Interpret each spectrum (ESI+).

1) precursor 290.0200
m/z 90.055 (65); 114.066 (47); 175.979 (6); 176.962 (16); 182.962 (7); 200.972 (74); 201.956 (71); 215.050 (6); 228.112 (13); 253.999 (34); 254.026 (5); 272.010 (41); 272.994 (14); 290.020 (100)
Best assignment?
Neutral losses: NH3 to 272.994, H2O to 272.010, 2 H2O to 253.999. Tentative formulas, best first: C5H13N3O7PS+ (79% of fragment height). If right, neutral C5H12N3O7PS, [M+H]+. Assuming C5H13N3O7PS+: fragment formulas: 272.994 C5H10N2O7PS+, 272.010 C5H11N3O6PS+, 253.999 C5H9N3O5PS+, 201.956 C2H5NO6PS+, 200.972 C2H6N2O5PS+, 182.962 C2H4N2O4PS+, 176.962 CH6O6PS+, 114.066 C4H8N3O+, 90.055 C3H8NO2+. Retention time: 583 s. Collision energy 40.

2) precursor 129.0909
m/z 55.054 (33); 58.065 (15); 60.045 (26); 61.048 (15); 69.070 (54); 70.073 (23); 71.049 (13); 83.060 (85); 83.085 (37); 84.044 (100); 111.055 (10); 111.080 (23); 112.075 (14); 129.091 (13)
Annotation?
Likely formula C7H12O2 ([M+H]+, ion C7H13O2+). The spectrum may be mixed. Retention time: 582 s. Collision energy 40.

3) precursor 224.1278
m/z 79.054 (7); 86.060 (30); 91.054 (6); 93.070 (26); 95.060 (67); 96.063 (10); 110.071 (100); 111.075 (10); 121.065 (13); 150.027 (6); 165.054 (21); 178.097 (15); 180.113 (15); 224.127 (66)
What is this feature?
Composition C12H18NO3+; not identified further. This scan alone may not settle the call. The spectrum may be mixed. Retention time: 583 s. Collision energy 40.

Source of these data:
Instrument: Thermo Q Exactive HF-X Orbitrap
Method: data-dependent MS/MS, positive mode
Run type: pooled QC
Sample: chromatography: HILIC; SeQuant ZIC- pHILIC (150 x 2.1mm,5um); material: Brain
Title: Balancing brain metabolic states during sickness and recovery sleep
